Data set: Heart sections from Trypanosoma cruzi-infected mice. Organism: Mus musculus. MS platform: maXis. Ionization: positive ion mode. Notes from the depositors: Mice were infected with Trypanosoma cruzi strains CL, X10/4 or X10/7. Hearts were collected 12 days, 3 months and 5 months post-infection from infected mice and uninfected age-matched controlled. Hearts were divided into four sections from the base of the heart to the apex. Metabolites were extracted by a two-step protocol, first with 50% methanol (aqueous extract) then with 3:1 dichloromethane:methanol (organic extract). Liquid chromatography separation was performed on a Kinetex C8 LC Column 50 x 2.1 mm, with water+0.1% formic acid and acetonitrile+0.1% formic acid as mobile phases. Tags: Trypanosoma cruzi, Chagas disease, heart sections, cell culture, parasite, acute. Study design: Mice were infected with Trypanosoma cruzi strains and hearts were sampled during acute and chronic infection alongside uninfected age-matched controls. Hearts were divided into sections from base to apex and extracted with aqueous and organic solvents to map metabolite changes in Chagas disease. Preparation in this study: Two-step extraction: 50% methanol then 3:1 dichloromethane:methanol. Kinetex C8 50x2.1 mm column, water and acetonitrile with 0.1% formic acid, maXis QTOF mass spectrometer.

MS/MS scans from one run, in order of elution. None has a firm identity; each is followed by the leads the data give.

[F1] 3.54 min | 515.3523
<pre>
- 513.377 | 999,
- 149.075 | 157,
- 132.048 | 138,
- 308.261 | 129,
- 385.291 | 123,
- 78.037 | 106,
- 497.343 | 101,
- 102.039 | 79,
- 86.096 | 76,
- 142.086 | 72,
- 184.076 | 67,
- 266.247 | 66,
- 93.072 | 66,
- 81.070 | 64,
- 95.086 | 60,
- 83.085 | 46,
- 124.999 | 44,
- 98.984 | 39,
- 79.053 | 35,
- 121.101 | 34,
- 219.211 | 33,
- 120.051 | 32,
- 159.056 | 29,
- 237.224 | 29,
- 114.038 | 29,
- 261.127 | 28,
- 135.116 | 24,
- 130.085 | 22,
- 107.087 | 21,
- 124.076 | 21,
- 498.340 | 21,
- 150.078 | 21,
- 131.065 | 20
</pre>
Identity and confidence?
Neutral losses: H2O to 497.343. Low-mass fragments fit 93.072 C7H9+, 86.096 C5H12N+.

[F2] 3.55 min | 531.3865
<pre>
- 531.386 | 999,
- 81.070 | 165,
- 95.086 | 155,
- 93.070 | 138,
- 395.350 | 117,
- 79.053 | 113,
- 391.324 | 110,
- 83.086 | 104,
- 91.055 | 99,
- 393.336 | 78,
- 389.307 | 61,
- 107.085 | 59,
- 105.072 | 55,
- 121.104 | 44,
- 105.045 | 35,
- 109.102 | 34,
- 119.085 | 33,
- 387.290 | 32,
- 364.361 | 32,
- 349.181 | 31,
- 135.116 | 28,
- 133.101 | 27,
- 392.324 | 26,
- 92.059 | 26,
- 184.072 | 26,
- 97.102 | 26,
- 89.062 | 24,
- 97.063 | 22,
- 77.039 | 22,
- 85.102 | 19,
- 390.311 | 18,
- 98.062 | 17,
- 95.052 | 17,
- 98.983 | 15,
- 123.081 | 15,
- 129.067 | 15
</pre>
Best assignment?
Low-mass fragments fit 109.102 C8H13+, 97.102 C7H13+, 89.062 C4H9O2+, 85.102 C6H13+, 83.086 C6H11+.

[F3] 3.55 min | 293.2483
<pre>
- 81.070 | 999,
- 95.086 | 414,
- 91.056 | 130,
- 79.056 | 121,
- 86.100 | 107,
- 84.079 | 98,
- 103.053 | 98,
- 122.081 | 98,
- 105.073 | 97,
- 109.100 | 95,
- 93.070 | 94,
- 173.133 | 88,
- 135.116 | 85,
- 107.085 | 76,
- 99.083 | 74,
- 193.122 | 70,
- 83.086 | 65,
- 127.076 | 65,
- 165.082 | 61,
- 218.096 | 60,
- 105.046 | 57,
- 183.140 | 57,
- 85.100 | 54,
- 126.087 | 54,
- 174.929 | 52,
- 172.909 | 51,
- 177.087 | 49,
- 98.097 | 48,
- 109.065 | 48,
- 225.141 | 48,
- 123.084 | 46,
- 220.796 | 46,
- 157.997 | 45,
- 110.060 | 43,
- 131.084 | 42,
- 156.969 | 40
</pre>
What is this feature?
Best ion formula, uncertain: C19H33O2+.
Fragment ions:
- 193.122 C12H17O2+ (C7H16 lost)
- 183.140 C11H19O2+ (C8H14 lost)
- 135.116 C10H15+ (C9H18O2 lost)
- 131.084 C10H11+ (C9H22O2 lost)
- 127.076 C7H11O2+ (C12H22 lost)
- 109.100 C8H13+ (C11H20O2 lost)
- 109.065 C7H9O+ (C12H24O lost)
- 107.085 C8H11+ (C11H22O2 lost)
- 103.053 C8H7+ (C11H26O2 lost)
- 95.086 C7H11+ (C12H22O2 lost)
- 93.070 C7H9+
- 91.056 C7H7+
- 85.100 C6H13+
- 83.086 C6H11+
- 81.070 C6H9+
- 79.056 C6H7+

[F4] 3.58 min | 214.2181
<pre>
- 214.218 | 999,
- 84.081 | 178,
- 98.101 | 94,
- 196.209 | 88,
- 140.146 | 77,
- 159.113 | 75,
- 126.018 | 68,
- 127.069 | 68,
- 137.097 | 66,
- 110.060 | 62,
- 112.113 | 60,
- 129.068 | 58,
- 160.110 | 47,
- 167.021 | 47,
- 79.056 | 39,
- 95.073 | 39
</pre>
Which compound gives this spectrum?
Neutral losses: H2O to 196.209. Low-mass fragments fit 112.113 C7H14N+, 84.081 C5H10N+. Commonly read as 84.081 (lysine or pipecolate immonium), though other structures fit.

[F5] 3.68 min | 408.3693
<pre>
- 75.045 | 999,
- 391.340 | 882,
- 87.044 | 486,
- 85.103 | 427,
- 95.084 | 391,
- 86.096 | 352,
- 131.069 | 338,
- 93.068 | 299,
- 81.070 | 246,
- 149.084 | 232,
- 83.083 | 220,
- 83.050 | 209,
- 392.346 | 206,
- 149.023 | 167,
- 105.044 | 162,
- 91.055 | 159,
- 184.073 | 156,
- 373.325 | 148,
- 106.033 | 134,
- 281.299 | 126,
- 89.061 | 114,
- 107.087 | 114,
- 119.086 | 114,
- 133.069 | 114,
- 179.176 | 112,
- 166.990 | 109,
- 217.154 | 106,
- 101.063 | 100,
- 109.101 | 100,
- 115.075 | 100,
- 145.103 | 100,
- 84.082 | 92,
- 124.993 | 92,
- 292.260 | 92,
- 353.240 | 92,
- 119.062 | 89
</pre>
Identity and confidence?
Neutral losses: NH3 to 391.340. Low-mass fragments fit 107.087 C8H11+, 89.061 C4H9O2+, 87.044 C4H7O2+, 86.096 C5H12N+, 85.103 C6H13+, 84.082 C5H10N+, 75.045 C3H7O2+.

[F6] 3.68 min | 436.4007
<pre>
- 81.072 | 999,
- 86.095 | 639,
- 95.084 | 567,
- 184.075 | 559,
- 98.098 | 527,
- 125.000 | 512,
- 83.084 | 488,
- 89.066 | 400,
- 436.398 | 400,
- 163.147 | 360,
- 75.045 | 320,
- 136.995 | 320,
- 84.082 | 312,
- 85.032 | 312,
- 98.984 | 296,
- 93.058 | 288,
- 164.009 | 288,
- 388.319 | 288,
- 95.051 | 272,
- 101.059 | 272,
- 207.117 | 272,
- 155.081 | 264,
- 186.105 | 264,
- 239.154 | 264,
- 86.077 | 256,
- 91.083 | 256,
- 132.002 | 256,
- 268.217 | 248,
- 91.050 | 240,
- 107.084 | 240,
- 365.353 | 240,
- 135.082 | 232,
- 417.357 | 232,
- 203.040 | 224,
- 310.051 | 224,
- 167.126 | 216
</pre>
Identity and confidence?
Low-mass fragments fit 98.098 C6H12N+, 86.095 C5H12N+, 84.082 C5H10N+, 83.084 C6H11+, 81.072 C6H9+, 75.045 C3H7O2+. Commonly read as 84.082 (lysine or pipecolate immonium), though other structures fit.

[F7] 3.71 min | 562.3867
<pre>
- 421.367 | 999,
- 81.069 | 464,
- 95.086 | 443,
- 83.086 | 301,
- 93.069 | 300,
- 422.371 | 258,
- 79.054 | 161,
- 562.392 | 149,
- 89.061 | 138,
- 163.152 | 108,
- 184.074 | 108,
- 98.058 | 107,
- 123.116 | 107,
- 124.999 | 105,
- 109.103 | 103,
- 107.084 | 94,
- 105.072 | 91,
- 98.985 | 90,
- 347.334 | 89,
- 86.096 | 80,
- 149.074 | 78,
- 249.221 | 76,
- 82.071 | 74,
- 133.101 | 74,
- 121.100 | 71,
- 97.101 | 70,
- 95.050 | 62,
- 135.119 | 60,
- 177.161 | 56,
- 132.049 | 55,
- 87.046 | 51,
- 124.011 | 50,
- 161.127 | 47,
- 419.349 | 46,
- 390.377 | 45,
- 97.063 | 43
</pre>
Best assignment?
The ion is C29H57NO7P+. A better scan would help confirm this.
Fragment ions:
- 562.392 precursor
- 421.367 C27H49O3+ (C2H8NO4P lost)
- 390.377 C26H48NO+ (C3H9O6P lost)
- 347.334 C24H43O+
- 249.221 C17H29O+
- 133.101 C10H13+
- 123.116 C9H15+
- 121.100 C9H13+
- 109.103 C8H13+
- 107.084 C8H11+
- 105.072 C8H9+
- 98.985 H4O4P+
- 97.101 C7H13+
- 95.086 C7H11+
- 95.050 C6H7O+
- 93.069 C7H9+
- 87.046 C4H7O2+
- 86.096 C5H12N+
- 83.086 C6H11+
- 81.069 C6H9+
- 79.054 C6H7+

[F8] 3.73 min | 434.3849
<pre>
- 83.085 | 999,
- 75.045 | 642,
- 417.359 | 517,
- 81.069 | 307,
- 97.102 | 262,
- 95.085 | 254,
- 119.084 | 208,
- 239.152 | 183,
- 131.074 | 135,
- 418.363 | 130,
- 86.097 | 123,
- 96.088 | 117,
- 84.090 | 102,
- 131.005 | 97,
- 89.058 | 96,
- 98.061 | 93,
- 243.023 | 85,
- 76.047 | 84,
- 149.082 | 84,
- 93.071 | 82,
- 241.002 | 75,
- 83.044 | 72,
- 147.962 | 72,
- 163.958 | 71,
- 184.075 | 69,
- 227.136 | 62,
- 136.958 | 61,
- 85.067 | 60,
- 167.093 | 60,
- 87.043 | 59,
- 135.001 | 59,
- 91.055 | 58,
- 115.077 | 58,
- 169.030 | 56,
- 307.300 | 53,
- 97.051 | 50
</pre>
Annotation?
Best ion formula, uncertain: C24H52NO5+. Another ion of the same compound would help confirm this.
Fragment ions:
- 417.359 C24H49O5+ (NH3 lost)
- 307.300 C21H39O+ (C3H13NO4 lost)
- 167.093 C6H15O5+
- 149.082 C6H13O4+
- 119.084 C9H11+
- 115.077 C6H11O2+
- 97.102 C7H13+
- 95.085 C7H11+
- 93.071 C7H9+
- 91.055 C7H7+
- 87.043 C4H7O2+
- 83.085 C6H11+
- 81.069 C6H9+
- 75.045 C3H7O2+

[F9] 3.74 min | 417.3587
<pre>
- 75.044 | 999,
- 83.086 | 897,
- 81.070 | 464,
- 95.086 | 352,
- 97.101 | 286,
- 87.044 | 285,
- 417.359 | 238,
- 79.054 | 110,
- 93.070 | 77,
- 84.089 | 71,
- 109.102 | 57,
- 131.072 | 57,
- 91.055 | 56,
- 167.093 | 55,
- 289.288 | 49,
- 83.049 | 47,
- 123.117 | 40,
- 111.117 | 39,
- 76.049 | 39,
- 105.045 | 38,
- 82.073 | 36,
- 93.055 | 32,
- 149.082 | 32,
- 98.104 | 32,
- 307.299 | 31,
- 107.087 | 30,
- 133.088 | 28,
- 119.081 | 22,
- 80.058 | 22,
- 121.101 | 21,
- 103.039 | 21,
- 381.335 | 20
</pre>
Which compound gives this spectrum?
Tentatively CCCCCCCCC=CCCCCCCCCOCC(O)COCC(O)CO or a related isomer (C24H48O5, [M+H]+).
Fragment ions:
- 417.359 precursor
- 289.288 C21H37+ (C3H12O5 lost)
- 167.093 C6H15O5+
- 131.072 C6H11O3+
- 123.117 C9H15+
- 109.102 C8H13+
- 97.101 C7H13+
- 95.086 C7H11+
- 93.070 C7H9+
- 91.055 C7H7+
- 87.044 C4H7O2+
- 83.086 C6H11+
- 83.049 C5H7O+
- 81.070 C6H9+
- 79.054 C6H7+
- 75.044 C3H7O2+
Possible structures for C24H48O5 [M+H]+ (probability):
- 0.52 CCCCCCCCC=CCCCCCCCCOCC(O)COCC(O)CO
- 0.05 CCCCCCCCC=CCCCCCCCCOC(CO)COCC(O)CO
- 0.43 something else

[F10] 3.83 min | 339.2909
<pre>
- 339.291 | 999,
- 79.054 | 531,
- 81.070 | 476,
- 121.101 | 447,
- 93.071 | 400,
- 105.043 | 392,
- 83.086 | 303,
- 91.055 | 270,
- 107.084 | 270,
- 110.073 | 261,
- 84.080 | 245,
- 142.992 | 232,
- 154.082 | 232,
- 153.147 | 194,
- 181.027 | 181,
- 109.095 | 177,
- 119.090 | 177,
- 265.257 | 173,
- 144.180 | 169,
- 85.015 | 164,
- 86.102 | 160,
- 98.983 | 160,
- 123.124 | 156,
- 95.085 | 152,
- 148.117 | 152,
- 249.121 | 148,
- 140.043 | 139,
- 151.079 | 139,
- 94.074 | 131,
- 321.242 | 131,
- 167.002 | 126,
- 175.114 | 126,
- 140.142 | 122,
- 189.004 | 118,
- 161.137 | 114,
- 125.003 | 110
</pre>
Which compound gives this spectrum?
Low-mass fragments fit 93.071 C7H9+, 84.080 C5H10N+, 83.086 C6H11+. Commonly read as 84.080 (lysine or pipecolate immonium), though other structures fit.

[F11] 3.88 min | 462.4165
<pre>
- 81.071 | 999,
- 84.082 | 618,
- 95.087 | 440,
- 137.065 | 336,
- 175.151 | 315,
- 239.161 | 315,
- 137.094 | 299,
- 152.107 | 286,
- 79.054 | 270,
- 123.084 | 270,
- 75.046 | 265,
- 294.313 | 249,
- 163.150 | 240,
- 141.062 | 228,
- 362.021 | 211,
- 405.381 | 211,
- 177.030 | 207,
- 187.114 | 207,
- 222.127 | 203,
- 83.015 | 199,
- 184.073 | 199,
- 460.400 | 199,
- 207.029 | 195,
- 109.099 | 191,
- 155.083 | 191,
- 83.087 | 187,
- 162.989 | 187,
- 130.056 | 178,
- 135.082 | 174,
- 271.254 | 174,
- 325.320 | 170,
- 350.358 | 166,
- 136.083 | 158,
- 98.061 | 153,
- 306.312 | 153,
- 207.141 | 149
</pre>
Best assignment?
Low-mass fragments fit 163.150 C12H19+, 95.087 C7H11+, 84.082 C5H10N+, 83.087 C6H11+, 81.071 C6H9+, 75.046 C3H7O2+. Commonly read as 84.082 (lysine or pipecolate immonium), though other structures fit.

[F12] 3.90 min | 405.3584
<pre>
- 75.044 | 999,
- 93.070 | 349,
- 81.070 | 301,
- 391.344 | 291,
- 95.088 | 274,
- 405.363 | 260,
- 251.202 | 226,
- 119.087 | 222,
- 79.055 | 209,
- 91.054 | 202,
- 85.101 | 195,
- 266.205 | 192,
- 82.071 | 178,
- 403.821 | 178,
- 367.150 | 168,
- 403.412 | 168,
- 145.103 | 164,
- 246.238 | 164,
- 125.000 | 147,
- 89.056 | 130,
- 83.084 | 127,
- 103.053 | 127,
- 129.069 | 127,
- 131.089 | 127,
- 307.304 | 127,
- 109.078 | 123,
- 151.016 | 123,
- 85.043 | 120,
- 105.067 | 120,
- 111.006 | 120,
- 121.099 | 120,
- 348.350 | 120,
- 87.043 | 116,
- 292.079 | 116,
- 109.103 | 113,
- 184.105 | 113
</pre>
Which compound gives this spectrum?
Low-mass fragments fit 109.103 C8H13+, 109.078 C6H9N2+, 87.043 C4H7O2+, 85.101 C6H13+, 83.084 C6H11+, 79.055 C6H7+, 75.044 C3H7O2+.

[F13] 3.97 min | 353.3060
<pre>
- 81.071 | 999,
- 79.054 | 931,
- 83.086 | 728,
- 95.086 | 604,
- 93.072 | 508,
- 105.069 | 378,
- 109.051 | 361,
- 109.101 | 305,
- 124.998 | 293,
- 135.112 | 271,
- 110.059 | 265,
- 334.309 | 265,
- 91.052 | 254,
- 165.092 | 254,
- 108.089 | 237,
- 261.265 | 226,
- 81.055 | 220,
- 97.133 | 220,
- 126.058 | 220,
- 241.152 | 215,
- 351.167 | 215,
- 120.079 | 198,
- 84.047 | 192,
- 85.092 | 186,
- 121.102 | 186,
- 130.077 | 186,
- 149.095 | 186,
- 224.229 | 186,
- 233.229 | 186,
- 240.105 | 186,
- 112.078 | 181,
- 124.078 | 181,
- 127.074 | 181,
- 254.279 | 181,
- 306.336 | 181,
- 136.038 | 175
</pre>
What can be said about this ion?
Low-mass fragments fit 124.078 C7H10NO+, 121.102 C9H13+, 95.086 C7H11+, 83.086 C6H11+, 81.071 C6H9+.

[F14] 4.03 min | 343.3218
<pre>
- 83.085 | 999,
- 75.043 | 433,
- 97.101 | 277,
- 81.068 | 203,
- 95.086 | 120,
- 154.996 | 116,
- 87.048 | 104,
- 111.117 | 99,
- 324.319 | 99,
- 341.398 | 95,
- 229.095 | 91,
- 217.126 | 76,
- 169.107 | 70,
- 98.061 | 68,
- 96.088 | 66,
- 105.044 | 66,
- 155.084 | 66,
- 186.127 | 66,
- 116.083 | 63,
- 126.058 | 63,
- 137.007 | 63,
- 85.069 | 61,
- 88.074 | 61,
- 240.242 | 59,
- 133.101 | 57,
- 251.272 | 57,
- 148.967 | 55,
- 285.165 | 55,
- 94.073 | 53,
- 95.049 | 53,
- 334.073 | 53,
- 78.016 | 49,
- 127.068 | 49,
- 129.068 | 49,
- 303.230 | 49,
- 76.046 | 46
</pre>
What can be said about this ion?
Tentatively the lipid MG O-18:1 (C21H42O3, [M+H]+).
Fragment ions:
- 251.272 C18H35+ (C3H8O3 lost)
- 133.101 C10H13+
- 111.117 C8H15+
- 97.101 C7H13+
- 95.086 C7H11+
- 95.049 C6H7O+
- 83.085 C6H11+
- 75.043 C3H7O2+

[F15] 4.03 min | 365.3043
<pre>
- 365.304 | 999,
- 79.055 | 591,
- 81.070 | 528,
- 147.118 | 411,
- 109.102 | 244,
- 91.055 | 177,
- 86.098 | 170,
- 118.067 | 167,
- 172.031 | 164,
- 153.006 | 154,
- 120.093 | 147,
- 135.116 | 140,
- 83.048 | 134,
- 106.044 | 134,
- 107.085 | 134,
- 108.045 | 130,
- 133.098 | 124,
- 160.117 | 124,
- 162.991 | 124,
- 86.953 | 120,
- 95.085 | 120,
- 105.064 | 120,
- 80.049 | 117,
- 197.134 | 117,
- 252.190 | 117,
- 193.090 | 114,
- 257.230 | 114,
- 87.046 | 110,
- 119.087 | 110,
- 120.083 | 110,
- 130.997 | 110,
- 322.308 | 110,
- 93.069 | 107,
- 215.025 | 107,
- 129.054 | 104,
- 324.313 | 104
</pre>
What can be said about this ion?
Low-mass fragments fit 109.102 C8H13+, 105.064 C3H9N2O2+, 86.098 C5H12N+. Commonly read as 86.098 (leucine or isoleucine immonium), though other structures fit.

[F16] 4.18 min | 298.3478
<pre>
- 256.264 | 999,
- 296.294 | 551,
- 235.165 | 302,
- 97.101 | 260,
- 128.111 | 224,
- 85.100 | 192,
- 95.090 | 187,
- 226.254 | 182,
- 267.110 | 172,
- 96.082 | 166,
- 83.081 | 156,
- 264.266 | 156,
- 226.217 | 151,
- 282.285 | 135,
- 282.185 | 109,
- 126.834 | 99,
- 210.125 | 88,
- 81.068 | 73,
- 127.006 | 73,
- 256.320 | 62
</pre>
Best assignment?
Best ion formula, uncertain: C20H44N+. A better scan would help confirm this.
